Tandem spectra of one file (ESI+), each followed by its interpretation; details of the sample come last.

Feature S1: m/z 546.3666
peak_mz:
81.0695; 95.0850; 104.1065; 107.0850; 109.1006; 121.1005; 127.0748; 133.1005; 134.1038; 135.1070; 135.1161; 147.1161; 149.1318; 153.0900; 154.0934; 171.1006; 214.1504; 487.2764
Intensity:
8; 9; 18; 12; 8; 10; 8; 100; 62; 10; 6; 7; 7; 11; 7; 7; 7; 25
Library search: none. No formula scored well. Low-mass fragments fit 149.1318 C11H17+, 147.1161 C11H15+, 135.1161 C10H15+, 133.1005 C10H13+, 121.1005 C9H13+, 109.1006 C8H13+, 107.0850 C8H11+, 104.1065 C5H14NO+, 95.0850 C7H11+, 81.0695 C6H9+. The spectrum may be mixed. Retention time: 6.1 min. Energy setting: 27.

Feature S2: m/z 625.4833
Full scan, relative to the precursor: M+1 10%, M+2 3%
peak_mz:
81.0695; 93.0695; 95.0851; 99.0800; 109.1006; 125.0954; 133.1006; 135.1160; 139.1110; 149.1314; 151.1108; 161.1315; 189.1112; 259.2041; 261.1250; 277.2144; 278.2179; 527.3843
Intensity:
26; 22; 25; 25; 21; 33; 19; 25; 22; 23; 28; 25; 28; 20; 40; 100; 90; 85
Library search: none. No formula scored well. Low-mass fragments fit 135.1160 C10H15+, 133.1006 C10H13+, 109.1006 C8H13+, 95.0851 C7H11+, 93.0695 C7H9+, 81.0695 C6H9+. Retention time: 6.1 min. Energy setting: 27.

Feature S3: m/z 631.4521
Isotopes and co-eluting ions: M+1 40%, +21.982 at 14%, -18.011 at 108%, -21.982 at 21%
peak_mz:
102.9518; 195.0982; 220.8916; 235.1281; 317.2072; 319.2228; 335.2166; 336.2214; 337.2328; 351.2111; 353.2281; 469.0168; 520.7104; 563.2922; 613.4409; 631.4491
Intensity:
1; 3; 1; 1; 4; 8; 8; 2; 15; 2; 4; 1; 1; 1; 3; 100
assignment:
-; C9H16NaO3+; -; C12H20NaO3+; -; -; C18H32NaO4+; -; -; C18H32NaO5+; -; -; -; -; C36H62NaO6+ loss of H2O; precursor
Best ion formula, uncertain: C36H64NaO7+. This ion alone may not settle the call. Retention time: 6.3 min. Energy setting: 27.

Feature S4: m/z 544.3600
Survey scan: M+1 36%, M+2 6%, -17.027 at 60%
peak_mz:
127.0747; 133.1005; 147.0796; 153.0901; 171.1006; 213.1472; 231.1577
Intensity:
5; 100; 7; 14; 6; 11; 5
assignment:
C7H11O2+; C10H13+; C10H11O+; C9H13O2+; C9H15O3+; C12H21O3+; C12H23O4+
Best ion formula, uncertain: C32H50NO6+. Retention time: 6.0 min. Energy setting: 27.

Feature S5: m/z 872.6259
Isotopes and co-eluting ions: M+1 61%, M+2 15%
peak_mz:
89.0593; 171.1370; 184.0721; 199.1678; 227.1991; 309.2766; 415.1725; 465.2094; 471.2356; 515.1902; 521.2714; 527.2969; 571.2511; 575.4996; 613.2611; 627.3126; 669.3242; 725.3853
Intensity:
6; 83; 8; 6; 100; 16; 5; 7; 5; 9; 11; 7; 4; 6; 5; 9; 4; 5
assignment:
C4H9O2+; C10H19O2+; -; C12H23O2+; C14H27O2+; C20H37O2+; C23H27O7+; C24H33O9+; C27H35O7+; -; -; -; -; -; -; -; -; -
[M+NH4]+ of C44H86O15; probably CCCCCCCCCCCC(=O)OCCOCCOCCOCCOCCOCCOCCOCCOCCOCCOCCOCCOC(=O)CCCCCCC or a near isomer. Retention time: 6.2 min. Energy setting: 27.
Chance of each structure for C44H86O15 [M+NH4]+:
- CCCCCCCCCCCC(=O)OCCOCCOCCOCCOCCOCCOCCOCCOCCOCCOCCOCCOC(=O)CCCCCCC (70%)
- CCCCCCCCCCCC(=O)OCCOCCOCCOCCOCCOCCOCCOCCOCCOCCOCCOCCOC(=O)C(CC)CCCC (3%)
- something else (27%)

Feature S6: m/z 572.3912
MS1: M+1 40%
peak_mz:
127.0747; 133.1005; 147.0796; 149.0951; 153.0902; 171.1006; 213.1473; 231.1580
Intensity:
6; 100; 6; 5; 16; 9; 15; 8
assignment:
C7H11O2+; C10H13+; C10H11O+; C10H13O+; C9H13O2+; C9H15O3+; C12H21O3+; C12H23O4+
Likely formula C34H50O6 ([M+NH4]+, ion C34H54NO6+). Retention time: 6.0 min. Energy setting: 27.

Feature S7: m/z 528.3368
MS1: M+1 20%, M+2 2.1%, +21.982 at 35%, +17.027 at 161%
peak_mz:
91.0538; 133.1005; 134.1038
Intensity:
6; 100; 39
Best ion formula, uncertain: C32H47O6+. The selected precursor is its M+1 isotope peak. Retention time: 6.0 min. Energy setting: 27.

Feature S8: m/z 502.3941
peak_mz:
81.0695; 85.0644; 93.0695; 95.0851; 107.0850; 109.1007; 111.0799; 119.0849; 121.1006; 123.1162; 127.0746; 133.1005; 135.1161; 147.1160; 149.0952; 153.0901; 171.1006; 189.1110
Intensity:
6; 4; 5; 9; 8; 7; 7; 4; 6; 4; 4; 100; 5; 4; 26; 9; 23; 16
Best ion formula, uncertain: C32H53O4+. The selected precursor is its M+1 isotope peak. The spectrum may be mixed. Retention time: 6.0 min. Energy setting: 27.

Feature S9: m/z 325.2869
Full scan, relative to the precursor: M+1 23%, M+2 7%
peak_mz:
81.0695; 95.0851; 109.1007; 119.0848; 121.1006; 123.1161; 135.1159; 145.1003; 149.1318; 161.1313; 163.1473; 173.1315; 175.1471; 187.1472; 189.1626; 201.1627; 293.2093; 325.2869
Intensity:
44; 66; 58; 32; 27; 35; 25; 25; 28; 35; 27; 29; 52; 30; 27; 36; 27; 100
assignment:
C6H9+; C7H11+; C8H13+; C9H11+; C9H13+; C9H15+; C10H15+; C11H13+; C11H17+; C12H17+; C12H19+; C13H17+; C13H19+; C14H19+; C14H21+; C15H21+; -; precursor
Best ion formula, uncertain: C24H37+. A better scan would help confirm this. Retention time: 6.0 min. Energy setting: 27.

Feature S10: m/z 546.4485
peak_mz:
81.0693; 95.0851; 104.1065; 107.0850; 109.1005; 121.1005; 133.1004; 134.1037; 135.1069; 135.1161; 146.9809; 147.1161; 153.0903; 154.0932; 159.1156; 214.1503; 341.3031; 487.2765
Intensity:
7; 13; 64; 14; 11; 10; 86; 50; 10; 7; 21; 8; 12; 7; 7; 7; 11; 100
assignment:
C6H9+; C7H11+; -; C8H11+; C8H13+; C9H13+; C10H13+; -; -; C10H15+; -; C11H15+; C9H13O2+; -; C12H15+; -; C21H41O3+; -
Best ion formula, uncertain: C34H60NO4+. The spectrum may be mixed. Retention time: 5.9 min. Energy setting: 27.

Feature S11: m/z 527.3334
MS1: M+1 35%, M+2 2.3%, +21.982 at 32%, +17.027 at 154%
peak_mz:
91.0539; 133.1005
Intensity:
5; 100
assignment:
C7H7+; C10H13+
Likely formula C32H46O6 ([M+H]+, ion C32H47O6+). Retention time: 6.0 min. Energy setting: 27.

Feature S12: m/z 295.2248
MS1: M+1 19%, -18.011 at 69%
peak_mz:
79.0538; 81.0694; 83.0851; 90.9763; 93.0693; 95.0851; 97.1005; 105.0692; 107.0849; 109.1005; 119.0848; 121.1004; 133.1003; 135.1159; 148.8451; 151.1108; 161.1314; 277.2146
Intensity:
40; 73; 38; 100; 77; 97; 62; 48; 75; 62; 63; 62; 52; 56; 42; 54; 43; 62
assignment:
C6H7+; C6H9+; C6H11+; -; C7H9+; C7H11+; C7H13+; C8H9+; C8H11+; C8H13+; C9H11+; C9H13+; C10H13+; C10H15+; -; C10H15O+; C12H17+; C18H29O2+ loss of H2O
Best ion formula, uncertain: C18H31O3+. Retention time: 6.3 min. Energy setting: 27.

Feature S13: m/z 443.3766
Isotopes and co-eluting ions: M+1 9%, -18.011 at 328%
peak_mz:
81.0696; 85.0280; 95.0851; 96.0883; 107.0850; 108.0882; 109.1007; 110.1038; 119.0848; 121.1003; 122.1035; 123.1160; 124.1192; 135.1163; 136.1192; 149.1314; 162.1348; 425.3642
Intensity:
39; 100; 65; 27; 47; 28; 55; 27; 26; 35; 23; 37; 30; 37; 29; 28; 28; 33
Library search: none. Formula candidates: C26H51O5+ 0.40. Losses from the precursor: H2O to 425.3642. Low-mass fragments fit 135.1163 C10H15+, 119.0848 C9H11+, 109.1007 C8H13+, 107.0850 C8H11+, 95.0851 C7H11+, 85.0280 C4H5O2+, 81.0696 C6H9+. Retention time: 6.0 min. Energy setting: 27.

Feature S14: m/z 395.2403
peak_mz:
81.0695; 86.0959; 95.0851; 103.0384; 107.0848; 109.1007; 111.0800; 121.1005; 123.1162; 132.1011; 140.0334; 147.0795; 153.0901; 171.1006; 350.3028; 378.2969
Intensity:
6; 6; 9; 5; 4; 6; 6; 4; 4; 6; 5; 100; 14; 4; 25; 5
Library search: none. No formula scored well. Low-mass fragments fit 140.0334 C6H6NO3+, 109.1007 C8H13+, 95.0851 C7H11+, 86.0959 C5H12N+, 81.0695 C6H9+. The spectrum may be mixed. Retention time: 5.9 min. Energy setting: 27.

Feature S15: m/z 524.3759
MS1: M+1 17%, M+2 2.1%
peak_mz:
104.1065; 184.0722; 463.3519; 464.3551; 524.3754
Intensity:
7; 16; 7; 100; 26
Best ion formula, uncertain: C32H52NaO4+. The selected precursor is its M+1 isotope peak. Retention time: 6.0 min. Energy setting: 27.

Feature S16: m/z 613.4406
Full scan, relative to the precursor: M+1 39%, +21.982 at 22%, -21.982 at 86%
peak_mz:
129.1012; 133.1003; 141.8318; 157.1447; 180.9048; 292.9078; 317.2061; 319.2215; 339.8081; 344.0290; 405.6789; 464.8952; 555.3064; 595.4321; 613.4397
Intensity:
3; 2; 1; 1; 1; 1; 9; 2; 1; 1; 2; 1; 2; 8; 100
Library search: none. No formula scored well. Retention time: 6.2 min. Energy setting: 27.

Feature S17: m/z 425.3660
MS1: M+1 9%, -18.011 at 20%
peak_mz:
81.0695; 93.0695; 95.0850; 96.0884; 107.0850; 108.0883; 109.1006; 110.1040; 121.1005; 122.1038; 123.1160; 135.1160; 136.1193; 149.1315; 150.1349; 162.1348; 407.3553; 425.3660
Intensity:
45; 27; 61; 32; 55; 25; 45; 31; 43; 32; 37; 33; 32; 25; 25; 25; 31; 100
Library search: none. Formula candidates: C26H49O4+ 0.38. Losses from the precursor: H2O to 407.3553. Low-mass fragments fit 149.1315 C11H17+, 135.1160 C10H15+, 121.1005 C9H13+, 109.1006 C8H13+, 107.0850 C8H11+, 95.0850 C7H11+, 93.0695 C7H9+, 81.0695 C6H9+. Retention time: 5.9 min. Energy setting: 27.

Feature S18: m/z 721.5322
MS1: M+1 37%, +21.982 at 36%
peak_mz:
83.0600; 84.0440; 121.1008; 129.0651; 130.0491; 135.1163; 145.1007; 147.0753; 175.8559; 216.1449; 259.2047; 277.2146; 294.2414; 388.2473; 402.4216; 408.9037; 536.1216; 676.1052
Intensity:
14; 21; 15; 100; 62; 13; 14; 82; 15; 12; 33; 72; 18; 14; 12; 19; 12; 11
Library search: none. No formula scored well. Low-mass fragments fit 145.1007 C11H13+, 135.1163 C10H15+, 130.0491 C5H8NO3+, 121.1008 C9H13+, 84.0440 C4H6NO+, 83.0600 C4H7N2+. Retention time: 6.3 min. Energy setting: 27.

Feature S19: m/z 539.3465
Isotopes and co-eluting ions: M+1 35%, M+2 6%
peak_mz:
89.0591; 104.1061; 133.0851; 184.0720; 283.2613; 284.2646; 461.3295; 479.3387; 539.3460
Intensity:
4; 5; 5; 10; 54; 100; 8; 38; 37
Best ion formula, uncertain: C32H52KO4+. This ion alone may not settle the call. Much of the strong signal is not assigned to this ion. Retention time: 6.0 min. Energy setting: 27.

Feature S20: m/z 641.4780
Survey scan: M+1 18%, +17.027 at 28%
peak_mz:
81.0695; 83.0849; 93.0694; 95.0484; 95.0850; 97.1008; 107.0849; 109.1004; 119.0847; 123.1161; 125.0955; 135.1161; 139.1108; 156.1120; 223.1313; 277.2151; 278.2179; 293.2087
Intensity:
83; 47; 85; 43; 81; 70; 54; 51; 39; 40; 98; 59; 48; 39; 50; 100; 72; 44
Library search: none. No formula scored well. Low-mass fragments fit 135.1161 C10H15+, 123.1161 C9H15+, 107.0849 C8H11+, 97.1008 C7H13+, 95.0850 C7H11+, 93.0694 C7H9+, 83.0849 C6H11+, 81.0695 C6H9+. Retention time: 6.2 min. Energy setting: 27.

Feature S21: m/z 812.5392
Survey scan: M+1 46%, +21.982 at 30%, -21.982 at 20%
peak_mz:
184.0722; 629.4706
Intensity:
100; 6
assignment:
C5H15NO4P+; -
Tentatively CCCCCC=CCC1OC1CCCCCCCC(=O)OC(COC(=O)CCCCCCCCc1oc(CCC)c(C)c1C)COP(=O)([O-])OCC[N+](C)(C)C or a related isomer (C44H78NO10P, [M+H]+). Likely class: Glycerophospholipids. Retention time: 6.1 min. Energy setting: 27.

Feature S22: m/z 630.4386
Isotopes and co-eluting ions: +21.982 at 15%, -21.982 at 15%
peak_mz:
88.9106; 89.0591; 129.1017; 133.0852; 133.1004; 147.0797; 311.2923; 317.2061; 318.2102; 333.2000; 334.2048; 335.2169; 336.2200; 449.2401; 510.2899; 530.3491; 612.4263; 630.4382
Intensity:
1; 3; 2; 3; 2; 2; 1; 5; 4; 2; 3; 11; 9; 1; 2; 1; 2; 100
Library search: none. No formula scored well. Losses from the precursor: H2O to 612.4263. Low-mass fragments fit 133.1004 C10H13+, 89.0591 C4H9O2+. Retention time: 5.9 min. Energy setting: 27.

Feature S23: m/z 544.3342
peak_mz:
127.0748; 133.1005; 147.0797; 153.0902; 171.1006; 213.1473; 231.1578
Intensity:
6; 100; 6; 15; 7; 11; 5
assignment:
C7H11O2+; C10H13+; C10H11O+; C9H13O2+; C9H15O3+; C12H21O3+; C12H23O4+
Tentatively the lipid LPC 18:1 (C26H52NO7P, [M+Na]+). This ion alone may not settle the call. The spectrum may be mixed. Retention time: 6.0 min. Energy setting: 27.

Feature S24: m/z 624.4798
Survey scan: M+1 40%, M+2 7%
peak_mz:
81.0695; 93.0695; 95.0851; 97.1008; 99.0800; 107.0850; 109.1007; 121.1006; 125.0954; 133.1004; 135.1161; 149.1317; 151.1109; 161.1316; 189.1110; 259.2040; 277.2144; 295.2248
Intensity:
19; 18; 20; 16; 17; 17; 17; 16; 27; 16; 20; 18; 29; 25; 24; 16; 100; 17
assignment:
C6H9+; C7H9+; C7H11+; C7H13+; C6H11O+; C8H11+; C8H13+; C9H13+; C8H13O+; C10H13+; C10H15+; C11H17+; C10H15O+; C12H17+; C9H17O4+; C18H27O+; C18H29O2+; C18H31O3+
Best ion formula, uncertain: C36H66NO7+. Retention time: 6.0 min. Energy setting: 27.

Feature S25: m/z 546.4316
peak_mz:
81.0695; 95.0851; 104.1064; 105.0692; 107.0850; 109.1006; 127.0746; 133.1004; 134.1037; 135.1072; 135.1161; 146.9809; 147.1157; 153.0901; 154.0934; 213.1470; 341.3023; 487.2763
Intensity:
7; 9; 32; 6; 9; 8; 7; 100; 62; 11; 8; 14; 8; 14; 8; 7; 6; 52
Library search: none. No formula scored well. Low-mass fragments fit 135.1161 C10H15+, 133.1004 C10H13+, 109.1006 C8H13+, 107.0850 C8H11+, 105.0692 C8H9+, 104.1064 C5H14NO+, 95.0851 C7H11+, 81.0695 C6H9+. The spectrum may be mixed. Retention time: 6.0 min. Energy setting: 27.

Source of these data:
Species: Helicoverpa armigera
Instrument: Thermo Fusion Tribrid Orbitrap
Study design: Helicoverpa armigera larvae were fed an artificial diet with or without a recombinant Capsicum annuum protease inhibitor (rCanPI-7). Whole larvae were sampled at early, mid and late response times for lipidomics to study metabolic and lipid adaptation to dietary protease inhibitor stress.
Sample: treatment: artificial diet with rCanPI-7 protease inhibitor; time: mid response (12-24 h); medium: artificial diet; method: positive mode; material: whole larvae
Study: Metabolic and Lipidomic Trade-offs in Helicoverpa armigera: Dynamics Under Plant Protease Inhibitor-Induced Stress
